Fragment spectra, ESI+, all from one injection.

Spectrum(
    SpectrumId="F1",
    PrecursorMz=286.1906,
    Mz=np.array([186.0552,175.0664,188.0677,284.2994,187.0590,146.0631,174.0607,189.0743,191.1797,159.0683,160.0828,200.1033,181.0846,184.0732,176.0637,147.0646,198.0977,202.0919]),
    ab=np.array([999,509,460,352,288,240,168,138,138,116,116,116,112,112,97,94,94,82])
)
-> Reads as calcium adduct ion (CaC17H28N+). Retention time: 6.6 min.

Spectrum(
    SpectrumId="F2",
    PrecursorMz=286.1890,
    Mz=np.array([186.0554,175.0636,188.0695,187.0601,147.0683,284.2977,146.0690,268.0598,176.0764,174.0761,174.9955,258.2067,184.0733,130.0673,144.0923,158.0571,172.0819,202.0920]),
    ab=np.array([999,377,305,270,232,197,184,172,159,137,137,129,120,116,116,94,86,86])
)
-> Reads as calcium adduct ion (CaC17H28N+). A better scan would help confirm this. Retention time: 7.0 min.

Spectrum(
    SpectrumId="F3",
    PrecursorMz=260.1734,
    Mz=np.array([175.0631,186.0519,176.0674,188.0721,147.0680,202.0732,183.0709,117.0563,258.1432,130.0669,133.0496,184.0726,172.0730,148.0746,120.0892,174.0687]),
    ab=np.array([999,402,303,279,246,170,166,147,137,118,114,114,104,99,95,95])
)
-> Reads as calcium adduct ion (CaC15H26N+). A better scan would help confirm this. Retention time: 7.0 min.

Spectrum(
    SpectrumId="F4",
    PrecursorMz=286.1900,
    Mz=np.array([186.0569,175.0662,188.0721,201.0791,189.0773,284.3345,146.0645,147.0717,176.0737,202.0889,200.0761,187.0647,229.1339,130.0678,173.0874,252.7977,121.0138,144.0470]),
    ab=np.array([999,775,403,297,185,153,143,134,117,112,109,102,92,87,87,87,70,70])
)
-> Reads as calcium adduct ion (CaC15H29NNa+). Retention time: 5.3 min.

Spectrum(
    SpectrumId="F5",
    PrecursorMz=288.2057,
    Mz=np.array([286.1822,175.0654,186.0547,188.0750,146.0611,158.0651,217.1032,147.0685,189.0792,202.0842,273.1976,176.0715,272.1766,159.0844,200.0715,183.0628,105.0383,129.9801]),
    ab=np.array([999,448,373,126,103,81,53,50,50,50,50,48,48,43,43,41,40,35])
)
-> Reads as calcium adduct ion (CaC17H30N+). Retention time: 6.5 min.

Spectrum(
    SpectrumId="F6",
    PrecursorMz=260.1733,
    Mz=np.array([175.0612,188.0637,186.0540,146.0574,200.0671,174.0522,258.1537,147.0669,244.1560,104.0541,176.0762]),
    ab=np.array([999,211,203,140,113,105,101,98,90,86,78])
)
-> Reads as calcium adduct ion (CaC15H26N+). A better scan would help confirm this. Retention time: 7.0 min.

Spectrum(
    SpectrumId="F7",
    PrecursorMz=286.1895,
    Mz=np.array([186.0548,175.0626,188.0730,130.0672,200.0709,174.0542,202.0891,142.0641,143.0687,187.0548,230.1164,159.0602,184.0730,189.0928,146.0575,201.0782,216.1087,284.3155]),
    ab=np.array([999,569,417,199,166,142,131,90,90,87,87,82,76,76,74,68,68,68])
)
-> Reads as calcium adduct ion (CaC17H28N+). A better scan would help confirm this. Retention time: 6.7 min.

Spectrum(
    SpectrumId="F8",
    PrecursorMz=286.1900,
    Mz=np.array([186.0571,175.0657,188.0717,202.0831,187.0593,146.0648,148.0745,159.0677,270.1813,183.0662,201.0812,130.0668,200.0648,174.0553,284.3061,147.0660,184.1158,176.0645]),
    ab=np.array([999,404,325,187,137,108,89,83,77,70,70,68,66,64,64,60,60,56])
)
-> Reads as calcium adduct ion (CaC15H29NNa+). Retention time: 7.1 min.

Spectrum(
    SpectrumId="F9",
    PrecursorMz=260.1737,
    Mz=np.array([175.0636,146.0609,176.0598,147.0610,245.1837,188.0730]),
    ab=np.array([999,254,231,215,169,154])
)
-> Reads as calcium adduct ion (CaC15H26N+). A better scan would help confirm this. Retention time: 5.9 min.

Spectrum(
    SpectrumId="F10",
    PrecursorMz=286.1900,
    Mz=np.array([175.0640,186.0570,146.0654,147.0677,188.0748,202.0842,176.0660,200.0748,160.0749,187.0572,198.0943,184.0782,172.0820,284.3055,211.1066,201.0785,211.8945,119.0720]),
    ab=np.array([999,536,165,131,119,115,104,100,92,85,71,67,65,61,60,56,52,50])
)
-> Reads as calcium adduct ion (CaC17H28N+). Retention time: 6.9 min.

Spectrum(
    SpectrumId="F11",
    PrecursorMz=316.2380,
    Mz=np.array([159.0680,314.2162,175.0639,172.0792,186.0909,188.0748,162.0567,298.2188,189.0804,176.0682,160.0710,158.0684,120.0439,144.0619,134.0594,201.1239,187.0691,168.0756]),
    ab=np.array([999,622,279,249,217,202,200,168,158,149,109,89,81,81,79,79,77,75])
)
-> Reads as calcium adduct ion (CaC15H36N2O2+). Retention time: 5.2 min.

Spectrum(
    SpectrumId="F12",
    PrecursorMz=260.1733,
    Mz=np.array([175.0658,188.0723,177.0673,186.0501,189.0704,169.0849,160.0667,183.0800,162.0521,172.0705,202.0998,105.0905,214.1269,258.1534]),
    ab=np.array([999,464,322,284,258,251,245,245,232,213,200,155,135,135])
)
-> Reads as calcium adduct ion (CaC15H26N+). A better scan would help confirm this. Retention time: 6.9 min.

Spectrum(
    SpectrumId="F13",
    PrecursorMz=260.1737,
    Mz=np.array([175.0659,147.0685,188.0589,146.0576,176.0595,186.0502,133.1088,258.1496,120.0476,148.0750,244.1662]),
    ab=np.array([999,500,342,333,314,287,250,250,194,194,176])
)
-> Reads as calcium adduct ion (CaC15H26N+). A better scan would help confirm this. Retention time: 6.0 min.

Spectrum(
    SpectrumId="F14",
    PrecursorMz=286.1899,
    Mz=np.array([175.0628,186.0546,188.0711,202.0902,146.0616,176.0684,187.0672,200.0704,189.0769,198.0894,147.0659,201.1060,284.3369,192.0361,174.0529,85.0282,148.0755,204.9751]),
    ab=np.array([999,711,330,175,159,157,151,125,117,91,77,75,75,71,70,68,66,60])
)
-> Reads as calcium adduct ion (CaC17H28N+). Retention time: 5.5 min.

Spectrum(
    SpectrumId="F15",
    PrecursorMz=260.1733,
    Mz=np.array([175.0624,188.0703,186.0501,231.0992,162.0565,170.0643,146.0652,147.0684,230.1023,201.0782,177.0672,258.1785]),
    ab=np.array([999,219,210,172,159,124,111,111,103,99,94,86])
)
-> Reads as calcium adduct ion (CaC15H26N+). A better scan would help confirm this. Retention time: 6.7 min.

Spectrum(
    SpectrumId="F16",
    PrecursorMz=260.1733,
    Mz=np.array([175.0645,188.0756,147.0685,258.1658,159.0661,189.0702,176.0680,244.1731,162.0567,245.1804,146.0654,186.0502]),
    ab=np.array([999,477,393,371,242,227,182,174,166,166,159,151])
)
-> Reads as calcium adduct ion (CaC15H26N+). A better scan would help confirm this. Retention time: 5.6 min.

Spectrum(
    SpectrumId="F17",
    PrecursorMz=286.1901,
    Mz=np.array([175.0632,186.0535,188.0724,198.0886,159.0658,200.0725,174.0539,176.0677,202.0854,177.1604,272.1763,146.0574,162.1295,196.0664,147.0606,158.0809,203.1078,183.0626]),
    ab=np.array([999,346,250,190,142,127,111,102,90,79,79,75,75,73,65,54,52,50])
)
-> Reads as calcium adduct ion (CaC15H29NNa+). Retention time: 7.0 min.

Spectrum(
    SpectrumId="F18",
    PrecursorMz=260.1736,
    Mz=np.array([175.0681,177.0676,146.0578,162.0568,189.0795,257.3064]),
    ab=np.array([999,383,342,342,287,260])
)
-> Reads as calcium adduct ion (CaC15H26N+). A better scan would help confirm this. Retention time: 6.0 min.

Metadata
Species: Pseudomonas aeruginosa
MS platform: microTOF LC
Run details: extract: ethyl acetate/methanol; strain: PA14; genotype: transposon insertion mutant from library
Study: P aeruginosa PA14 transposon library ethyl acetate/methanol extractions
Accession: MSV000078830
